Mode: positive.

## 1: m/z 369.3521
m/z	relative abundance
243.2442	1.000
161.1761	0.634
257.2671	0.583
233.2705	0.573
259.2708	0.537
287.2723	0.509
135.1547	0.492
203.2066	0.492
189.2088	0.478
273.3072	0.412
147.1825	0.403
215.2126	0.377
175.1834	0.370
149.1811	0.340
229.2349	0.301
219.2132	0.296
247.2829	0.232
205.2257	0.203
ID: Composition C27H45+; not identified further. A better scan would help confirm this. Some main peaks are unassigned, so the spectrum may be mixed. tR 1750 s.

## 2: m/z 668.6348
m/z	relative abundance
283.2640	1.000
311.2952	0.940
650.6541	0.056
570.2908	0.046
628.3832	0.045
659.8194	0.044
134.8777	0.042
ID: Tentatively the lipid CE 18:1 (C45H78O2, [M+NH4]+). A better scan would help confirm this. Confidence 0.54. tR 1752 s.
Assigned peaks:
m/z 311.2952 C20H39O2+
m/z 283.2640 C18H35O2+

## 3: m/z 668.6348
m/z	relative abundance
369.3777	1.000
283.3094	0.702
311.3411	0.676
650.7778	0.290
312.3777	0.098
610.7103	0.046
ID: Composition C45H82NO2+; not identified further. A better scan would help confirm this. Some main peaks are unassigned, so the spectrum may be mixed. tR 1752 s.

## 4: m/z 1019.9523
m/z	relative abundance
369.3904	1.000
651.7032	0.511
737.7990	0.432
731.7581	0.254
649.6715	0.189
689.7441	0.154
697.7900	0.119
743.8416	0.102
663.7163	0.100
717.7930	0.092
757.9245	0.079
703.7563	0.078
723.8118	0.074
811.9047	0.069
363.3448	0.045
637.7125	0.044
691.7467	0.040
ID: Ion formula probably C72H123O2+. A better scan would help confirm this. Some main peaks are unassigned, so the spectrum may be mixed. tR 1755 s.

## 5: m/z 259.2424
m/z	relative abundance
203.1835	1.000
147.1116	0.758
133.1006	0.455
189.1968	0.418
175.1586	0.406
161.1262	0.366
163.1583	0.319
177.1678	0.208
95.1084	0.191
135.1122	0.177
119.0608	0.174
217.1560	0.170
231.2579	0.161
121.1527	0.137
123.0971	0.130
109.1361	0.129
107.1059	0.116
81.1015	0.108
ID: Composition C19H31+; not identified further. A better scan would help confirm this. Some main peaks are unassigned, so the spectrum may be mixed. tR 1758 s.

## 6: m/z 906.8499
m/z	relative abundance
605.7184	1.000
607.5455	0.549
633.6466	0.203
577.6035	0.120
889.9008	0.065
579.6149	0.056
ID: Ion formula probably C57H112NO6+. A better scan would help confirm this. tR 1764 s.

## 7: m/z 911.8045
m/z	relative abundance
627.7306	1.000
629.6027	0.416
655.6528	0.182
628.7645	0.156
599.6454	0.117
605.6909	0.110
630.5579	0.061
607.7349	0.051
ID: Composition C57H108NaO6+; not identified further. A better scan would help confirm this. tR 1765 s.

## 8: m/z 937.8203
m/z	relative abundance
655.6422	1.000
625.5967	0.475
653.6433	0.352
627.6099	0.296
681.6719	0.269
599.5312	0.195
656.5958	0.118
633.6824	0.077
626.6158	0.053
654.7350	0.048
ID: Ion C59H110NaO6+, likely [M+Na]+ of C59H110O6; structure open. Likely class: Glycerolipids. A better scan would help confirm this. Confidence 0.87. tR 1766 s.
Assigned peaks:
m/z 655.6422 C45H83O2+
m/z 653.6433 C42H85O4+
m/z 627.6099 C43H79O2+

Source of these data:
Organism or sample type: Homo sapiens
Mass spectrometer: LTQ Velos ETD
Material: blood plasma
Method: LC-MS/MS lipidomics positive mode
Clinical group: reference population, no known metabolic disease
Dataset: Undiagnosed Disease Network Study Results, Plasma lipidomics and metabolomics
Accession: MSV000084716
